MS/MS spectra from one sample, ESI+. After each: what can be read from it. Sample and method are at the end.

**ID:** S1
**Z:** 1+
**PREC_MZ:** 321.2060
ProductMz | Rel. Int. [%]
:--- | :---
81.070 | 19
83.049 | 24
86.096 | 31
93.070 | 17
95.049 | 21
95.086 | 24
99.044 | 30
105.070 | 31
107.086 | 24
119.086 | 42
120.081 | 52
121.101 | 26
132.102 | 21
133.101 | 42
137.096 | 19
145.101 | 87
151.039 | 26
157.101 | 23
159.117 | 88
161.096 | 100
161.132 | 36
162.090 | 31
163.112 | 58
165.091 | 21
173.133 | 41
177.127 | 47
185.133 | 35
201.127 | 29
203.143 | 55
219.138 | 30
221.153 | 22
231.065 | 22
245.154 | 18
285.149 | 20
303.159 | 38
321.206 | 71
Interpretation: By mass alone: 173.133 C13H17+, 163.112 C11H15O+, 161.132 C12H17+, 159.117 C12H15+, 157.101 C12H13+, 145.101 C11H13+, 137.096 C9H13O+, 133.101 C10H13+, 132.102 C6H14NO2+, 120.081 C8H10N+, 119.086 C9H11+, 107.086 C8H11+, 105.070 C8H9+, 99.044 C5H7O2+, 95.086 C7H11+, 95.049 C6H7O+, 93.070 C7H9+, 86.096 C5H12N+, 83.049 C5H7O+, 81.070 C6H9+. Often a marker: 120.081 (phenylalanine immonium), 86.096 (leucine or isoleucine immonium); isomers are possible. Retention time: 258 s.

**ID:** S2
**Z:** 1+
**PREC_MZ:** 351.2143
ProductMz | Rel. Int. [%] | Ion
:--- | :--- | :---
55.055 | 3 | C4H7+
67.054 | 8 | C5H7+
69.070 | 4 | C5H9+
71.049 | 4 | C4H7O+
71.086 | 5 | C5H11+
79.054 | 4 | C6H7+
81.070 | 9 | C6H9+
83.086 | 3 | C6H11+
93.070 | 8 | C7H9+
95.049 | 3 | C6H7O+
95.086 | 10 | C7H11+
97.065 | 3 | C6H9O+
99.081 | 7 | C6H11O+
105.070 | 4 | C8H9+
107.086 | 8 | C8H11+
109.101 | 8 | C8H13+
111.080 | 4 | C7H11O+
119.086 | 5 | C9H11+
121.101 | 6 | 
133.101 | 6 | C10H13+
135.117 | 6 | C10H15+
137.096 | 4 | C9H13O+
145.102 | 4 | C11H13+
147.117 | 6 | C11H15+
149.096 | 4 | C10H13O+
149.132 | 3 | C11H17+
151.112 | 5 | C10H15O+
159.117 | 3 | C12H15+
161.132 | 4 | C12H17+
163.112 | 4 | C11H15O+
241.196 | 3 | 
259.206 | 4 | C18H27O+
277.216 | 9 | C18H29O2+
332.222 | 6 | 
333.206 | 5 | 
351.214 | 100 | C18H32NaO5+ precursor
Interpretation: Ion C18H32NaO5+, likely [M+Na]+ of C18H32O5; structure open. A better scan would help confirm this. Estimated probability 0.89. Retention time: 261 s.

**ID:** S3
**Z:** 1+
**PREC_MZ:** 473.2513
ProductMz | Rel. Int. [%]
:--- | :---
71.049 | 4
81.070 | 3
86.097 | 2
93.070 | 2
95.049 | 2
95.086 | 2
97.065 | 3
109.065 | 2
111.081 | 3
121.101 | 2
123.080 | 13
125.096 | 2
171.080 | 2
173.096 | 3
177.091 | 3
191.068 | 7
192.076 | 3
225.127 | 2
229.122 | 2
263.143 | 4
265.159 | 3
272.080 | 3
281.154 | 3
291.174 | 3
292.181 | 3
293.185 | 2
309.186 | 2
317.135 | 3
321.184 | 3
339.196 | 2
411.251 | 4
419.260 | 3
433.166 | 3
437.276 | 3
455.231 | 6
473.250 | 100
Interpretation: Neutral losses: HCl to 437.276. By mass alone: 125.096 C8H13O+, 123.080 C8H11O+, 111.081 C7H11O+, 109.065 C7H9O+, 97.065 C6H9O+, 95.086 C7H11+, 95.049 C6H7O+, 93.070 C7H9+, 86.097 C5H12N+, 81.070 C6H9+, 71.049 C4H7O+. Often a marker: 86.097 (leucine or isoleucine immonium); isomers are possible. Retention time: 255 s.

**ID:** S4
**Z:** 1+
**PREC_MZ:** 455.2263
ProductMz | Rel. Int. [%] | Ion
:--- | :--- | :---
86.096 | 5 | C5H12N+
306.142 | 3 | C13H21N3NaO4+
313.163 | 10 | C15H22N4NaO2+
321.190 | 4 | C14H26N4NaO3+
331.174 | 15 | C15H24N4NaO3+
332.178 | 2 | 
349.185 | 35 | C15H26N4NaO4+
350.187 | 4 | 
455.227 | 100 | C22H32N4NaO5+ precursor
Interpretation: [M+Na]+ of C22H32N4O5; a weak lead is CC(C)CC1NC(=O)C(C)N(C)C(=O)CNC(=O)C(C(O)c2ccccc2)N(C)C1=O or something close to it. Estimated probability 0.51. Retention time: 249 s.
Chance of each structure for C22H32N4O5 [M+Na]+: 0.51 CC(C)CC1NC(=O)C(C)N(C)C(=O)CNC(=O)C(C(O)c2ccccc2)N(C)C1=O; 0.49 none of these

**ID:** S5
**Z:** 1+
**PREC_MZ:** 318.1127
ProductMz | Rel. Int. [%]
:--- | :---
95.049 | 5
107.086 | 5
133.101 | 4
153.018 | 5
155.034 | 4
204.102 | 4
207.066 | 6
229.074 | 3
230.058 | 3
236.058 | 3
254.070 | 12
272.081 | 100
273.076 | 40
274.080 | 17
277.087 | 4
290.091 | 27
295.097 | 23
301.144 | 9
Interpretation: By mass alone: 107.086 C8H11+, 95.049 C6H7O+. Retention time: 253 s.

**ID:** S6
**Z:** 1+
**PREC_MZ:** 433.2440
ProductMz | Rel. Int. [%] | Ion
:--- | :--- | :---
58.065 | 99 | C3H8N+
81.070 | 5 | C6H9+
86.096 | 13 | C5H12N+
95.049 | 7 | C6H7O+
100.039 | 4 | C4H6NO2+
115.087 | 17 | C5H11N2O+
119.086 | 6 | C9H11+
120.966 | 4 | 
129.066 | 8 | C5H9N2O2+
132.081 | 14 | C9H10N+
134.097 | 13 | C9H12N+
141.066 | 16 | C6H9N2O2+
143.082 | 15 | C6H11N2O2+
150.091 | 6 | C9H12NO+
160.076 | 100 | C10H10NO+
161.079 | 6 | 
169.061 | 24 | C7H9N2O3+
171.149 | 24 | C9H19N2O+
199.144 | 31 | C10H19N2O2+
210.160 | 14 | C11H20N3O+
214.119 | 58 | C9H16N3O3+
217.097 | 19 | C12H13N2O2+
224.140 | 14 | C11H18N3O2+
238.155 | 44 | C12H20N3O2+
242.150 | 6 | C11H20N3O3+
270.181 | 6 | C13H24N3O3+
302.150 | 15 | C16H20N3O3+
312.171 | 14 | C18H22N3O2+
320.161 | 10 | C16H22N3O4+
327.203 | 16 | C15H27N4O4+
335.219 | 4 | 
378.051 | 13 | 
392.067 | 8 | 
397.237 | 5 | 
415.235 | 30 | C22H31N4O4+
416.241 | 5 | 
Interpretation: [M+H]+ of C22H32N4O5; a weak lead is CC(C)CC1NC(=O)C(C)N(C)C(=O)CNC(=O)C(C(O)c2ccccc2)N(C)C1=O or something close to it. Class: Carboxylic acids and derivatives. Estimated probability 0.65. Retention time: 249 s.
Chance of each structure for C22H32N4O5 [M+H]+: 0.65 CC(C)CC1NC(=O)C(C)N(C)C(=O)CNC(=O)C(C(O)c2ccccc2)N(C)C1=O; 0.35 none of these

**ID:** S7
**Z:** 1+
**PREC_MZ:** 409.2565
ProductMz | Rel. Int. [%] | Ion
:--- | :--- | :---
67.054 | 4 | C5H7+
69.070 | 7 | C5H9+
81.070 | 6 | C6H9+
85.065 | 5 | C5H9O+
86.096 | 5 | 
93.070 | 6 | C7H9+
95.049 | 4 | C6H7O+
95.086 | 7 | C7H11+
97.065 | 4 | C6H9O+
105.070 | 5 | C8H9+
107.086 | 5 | C8H11+
109.065 | 6 | C7H9O+
109.101 | 7 | C8H13+
119.086 | 7 | C9H11+
121.101 | 7 | 
123.081 | 5 | C8H11O+
133.101 | 10 | C10H13+
137.096 | 4 | C9H13O+
139.075 | 19 | C8H11O2+
145.101 | 6 | C11H13+
147.117 | 7 | C11H15+
151.112 | 8 | C10H15O+
159.117 | 5 | C12H15+
163.112 | 7 | C11H15O+
167.082 | 7 | 
169.086 | 18 | C9H13O3+
175.112 | 4 | C12H15O+
179.107 | 4 | C11H15O2+
181.122 | 7 | C11H17O2+
199.133 | 48 | C11H19O3+
210.112 | 4 | 
235.109 | 4 | 
235.147 | 5 | 
263.139 | 17 | 
391.251 | 8 | 
409.257 | 100 | C21H38NaO6+ precursor
Interpretation: Ion C21H38NaO6+, likely [M+Na]+ of C21H38O6; structure open. This ion alone may not settle the call. Estimated probability 0.78. Retention time: 261 s.

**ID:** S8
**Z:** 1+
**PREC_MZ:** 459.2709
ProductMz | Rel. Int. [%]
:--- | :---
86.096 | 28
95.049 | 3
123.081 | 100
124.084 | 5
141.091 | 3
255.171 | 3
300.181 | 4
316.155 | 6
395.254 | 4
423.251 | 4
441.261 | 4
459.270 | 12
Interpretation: Ranked ion formulas (unconfirmed): C22H39N2O8+ (score 0.71, explains 82%). Top candidate: [M+H]+ of C22H38N2O8. Under C22H39N2O8+: fragments: 123.081 C8H11O+, 86.096 C5H12N+. Retention time: 259 s.

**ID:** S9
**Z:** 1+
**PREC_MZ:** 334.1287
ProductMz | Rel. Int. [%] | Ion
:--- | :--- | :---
55.055 | 4 | C4H7+
69.034 | 6 | C4H5O+
83.049 | 5 | C5H7O+
95.086 | 5 | C7H11+
97.028 | 8 | C5H5O2+
99.044 | 21 | C5H7O2+
101.060 | 15 | C5H9O2+
120.044 | 7 | C7H6NO+
123.080 | 26 | C8H11O+
132.044 | 28 | C8H6NO+
146.060 | 7 | C9H8NO+
148.039 | 24 | C8H6NO2+
150.055 | 56 | C8H8NO2+
158.097 | 4 | C11H12N+
158.974 | 8 | 
160.039 | 4 | C9H6NO2+
160.076 | 5 | C10H10NO+
174.091 | 14 | C11H12NO+
176.034 | 5 | C9H6NO3+
176.985 | 5 | 
179.070 | 4 | C10H11O3+
184.076 | 19 | C12H10NO+
194.045 | 40 | C9H8NO4+
202.086 | 56 | C12H12NO2+
220.097 | 91 | C12H14NO3+
221.100 | 7 | 
252.031 | 7 | 
270.042 | 65 | 
271.045 | 6 | 
273.076 | 28 | C15H13O5+
288.053 | 65 | 
289.056 | 6 | 
293.058 | 100 | 
294.061 | 11 | 
311.069 | 21 | 
334.128 | 6 | C17H20NO6+ precursor
Interpretation: Ion C17H20NO6+, likely [M+H]+ of C17H19NO6; structure open. Estimated probability 0.79. Retention time: 251 s.

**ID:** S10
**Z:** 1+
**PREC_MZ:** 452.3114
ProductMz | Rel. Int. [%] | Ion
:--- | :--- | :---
69.070 | 3 | 
70.065 | 23 | C4H8N+
81.070 | 6 | C6H9+
83.049 | 5 | C5H7O+
86.096 | 3 | 
93.070 | 5 | C7H9+
95.086 | 7 | C7H11+
100.112 | 100 | C6H14N+
101.115 | 4 | 
109.101 | 3 | 
111.080 | 3 | 
135.117 | 3 | 
184.133 | 43 | C10H18NO2+
185.137 | 3 | 
191.180 | 3 | 
212.128 | 54 | C11H18NO3+
213.131 | 4 | 
325.212 | 4 | 
399.254 | 3 | 
452.315 | 23 | C24H42N3O5+ precursor
Interpretation: Ion C24H42N3O5+, likely [M+H]+ of C24H41N3O5; structure open. Class: Peptidomimetics. Estimated probability 0.79. Retention time: 258 s.

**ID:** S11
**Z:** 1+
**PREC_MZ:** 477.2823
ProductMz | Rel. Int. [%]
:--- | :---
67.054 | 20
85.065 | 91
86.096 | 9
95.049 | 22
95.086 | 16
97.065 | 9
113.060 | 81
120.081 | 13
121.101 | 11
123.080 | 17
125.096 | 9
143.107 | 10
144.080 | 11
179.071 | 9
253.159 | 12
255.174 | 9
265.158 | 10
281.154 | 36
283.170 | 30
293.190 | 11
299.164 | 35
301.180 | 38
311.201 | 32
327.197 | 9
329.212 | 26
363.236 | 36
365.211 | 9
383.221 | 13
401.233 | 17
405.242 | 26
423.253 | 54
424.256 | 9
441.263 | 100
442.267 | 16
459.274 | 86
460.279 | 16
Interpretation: By mass alone: 144.080 C10H10N+, 143.107 C8H15O2+, 125.096 C8H13O+, 123.080 C8H11O+, 120.081 C8H10N+, 113.060 C6H9O2+, 97.065 C6H9O+, 95.086 C7H11+, 95.049 C6H7O+, 86.096 C5H12N+, 85.065 C5H9O+, 67.054 C5H7+. Retention time: 254 s.

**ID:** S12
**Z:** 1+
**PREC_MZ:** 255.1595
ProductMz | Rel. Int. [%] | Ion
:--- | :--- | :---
69.070 | 4 | 
81.070 | 4 | 
93.070 | 4 | 
95.086 | 5 | C7H11+
97.065 | 100 | C6H9O+
98.068 | 4 | 
99.044 | 7 | C5H7O2+
110.097 | 9 | 
123.080 | 32 | C8H11O+
135.117 | 4 | 
139.075 | 3 | 
183.102 | 51 | C10H15O3+
184.105 | 3 | 
195.139 | 4 | 
210.121 | 3 | 
219.138 | 3 | 
236.136 | 3 | 
237.149 | 5 | C14H21O3+
Interpretation: Ion C14H23O4+, likely [M+H]+ of C14H22O4; structure open. Estimated probability 0.82. Retention time: 256 s.

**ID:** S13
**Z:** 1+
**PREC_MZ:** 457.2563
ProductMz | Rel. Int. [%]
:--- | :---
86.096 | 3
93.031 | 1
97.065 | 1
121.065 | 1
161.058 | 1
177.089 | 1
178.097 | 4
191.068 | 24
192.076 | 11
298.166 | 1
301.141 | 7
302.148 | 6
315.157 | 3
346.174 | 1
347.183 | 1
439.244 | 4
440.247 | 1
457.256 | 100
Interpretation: By mass alone: 86.096 C5H12N+. Retention time: 261 s.

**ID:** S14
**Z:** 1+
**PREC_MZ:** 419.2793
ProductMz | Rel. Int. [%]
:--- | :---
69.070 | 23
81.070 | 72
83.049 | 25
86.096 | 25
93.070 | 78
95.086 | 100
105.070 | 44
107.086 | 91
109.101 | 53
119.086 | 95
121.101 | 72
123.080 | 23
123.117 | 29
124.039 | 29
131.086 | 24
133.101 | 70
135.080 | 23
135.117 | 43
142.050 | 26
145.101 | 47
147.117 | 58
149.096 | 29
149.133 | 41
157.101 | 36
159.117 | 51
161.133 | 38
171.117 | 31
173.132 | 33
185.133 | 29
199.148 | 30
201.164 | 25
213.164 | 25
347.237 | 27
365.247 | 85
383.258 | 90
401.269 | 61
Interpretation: Neutral losses: H2O to 401.269, 2 H2O to 383.258, 3 H2O to 365.247. By mass alone: 173.132 C13H17+, 171.117 C13H15+, 161.133 C12H17+, 159.117 C12H15+, 157.101 C12H13+, 149.133 C11H17+, 149.096 C10H13O+, 147.117 C11H15+, 145.101 C11H13+, 142.050 C6H8NO3+, 135.117 C10H15+, 135.080 C9H11O+, 133.101 C10H13+, 131.086 C10H11+, 124.039 C6H6NO2+, 123.117 C9H15+, 123.080 C8H11O+, 119.086 C9H11+, 109.101 C8H13+, 107.086 C8H11+, 105.070 C8H9+, 95.086 C7H11+, 93.070 C7H9+, 86.096 C5H12N+, 83.049 C5H7O+, 81.070 C6H9+, 69.070 C5H9+. Often a marker: 86.096 (leucine or isoleucine immonium); isomers are possible. Retention time: 250 s.

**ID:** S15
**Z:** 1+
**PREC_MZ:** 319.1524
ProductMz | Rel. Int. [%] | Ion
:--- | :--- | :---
62.060 | 3 | 
67.054 | 2 | C5H7+
79.054 | 4 | C6H7+
81.070 | 4 | C6H9+
95.049 | 7 | C6H7O+
95.085 | 2 | C7H11+
105.070 | 3 | C8H9+
107.086 | 6 | C8H11+
119.086 | 4 | C9H11+
121.101 | 3 | 
133.101 | 5 | C10H13+
147.117 | 3 | C11H15+
153.018 | 8 | C7H5O4+
155.034 | 6 | C7H7O4+
161.096 | 8 | C11H13O+
171.029 | 2 | C7H7O5+
179.107 | 9 | C11H15O2+
205.086 | 3 | C12H13O3+
207.065 | 7 | C11H11O4+
207.101 | 3 | 
223.095 | 3 | 
244.133 | 4 | 
246.089 | 2 | 
254.070 | 3 | 
255.138 | 3 | C17H19O2+
272.081 | 29 | 
273.084 | 8 | 
278.051 | 3 | 
278.175 | 5 | 
283.133 | 4 | C18H19O3+
290.091 | 9 | 
291.094 | 2 | 
295.097 | 6 | 
301.144 | 15 | C18H21O4+
301.214 | 3 | 
319.153 | 100 | C18H23O5+ precursor
Interpretation: Ion C18H23O5+, likely [M+H]+ of C18H22O5; structure open. Estimated probability 0.89. Retention time: 258 s.

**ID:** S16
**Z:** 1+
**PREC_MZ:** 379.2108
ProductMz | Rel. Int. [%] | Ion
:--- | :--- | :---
69.070 | 15 | C5H9+
81.070 | 33 | C6H9+
93.070 | 18 | C7H9+
95.049 | 23 | C6H7O+
95.086 | 27 | C7H11+
97.065 | 32 | C6H9O+
105.070 | 14 | C8H9+
107.086 | 27 | C8H11+
109.101 | 19 | C8H13+
111.044 | 16 | C6H7O2+
115.076 | 21 | C6H11O2+
119.086 | 21 | C9H11+
121.029 | 16 | C7H5O2+
121.101 | 25 | 
123.044 | 41 | C7H7O2+
133.101 | 20 | C10H13+
135.117 | 16 | C10H15+
139.039 | 20 | C7H7O3+
145.101 | 20 | C11H13+
147.117 | 19 | C11H15+
151.074 | 14 | 
154.050 | 14 | 
177.089 | 25 | 
181.086 | 17 | C10H13O3+
203.143 | 17 | C14H19O+
207.099 | 15 | 
210.113 | 22 | 
226.952 | 23 | 
240.967 | 64 | 
258.978 | 14 | 
297.184 | 14 | C20H25O2+
315.039 | 20 | 
325.181 | 23 | 
343.191 | 46 | C21H27O4+
361.200 | 43 | C21H29O5+
379.212 | 100 | C21H31O6+ precursor
Interpretation: Tentative composition C21H31O6+. Estimated probability 0.68. Retention time: 260 s.
Chance of each structure for C21H30O6 [M+H]+: 0.12 CCCCCCCCCC(=CC1=C(C)C(=O)C(OC)=C(OC)C1=O)C(=O)O; 0.88 none of these

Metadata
Source: Alternaria
Acquired on: Q Exactive
Study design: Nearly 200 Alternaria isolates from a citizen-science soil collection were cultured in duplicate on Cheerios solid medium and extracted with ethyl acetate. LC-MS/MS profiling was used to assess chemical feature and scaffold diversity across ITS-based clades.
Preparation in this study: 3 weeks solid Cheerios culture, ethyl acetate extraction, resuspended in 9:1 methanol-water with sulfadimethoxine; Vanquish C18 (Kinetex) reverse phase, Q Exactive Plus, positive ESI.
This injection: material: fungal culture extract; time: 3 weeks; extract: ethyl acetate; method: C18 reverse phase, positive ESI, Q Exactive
Data set: Chemical and Genetic Fungal Diversity
Tags: LCMS, ALTERNARIA
Repository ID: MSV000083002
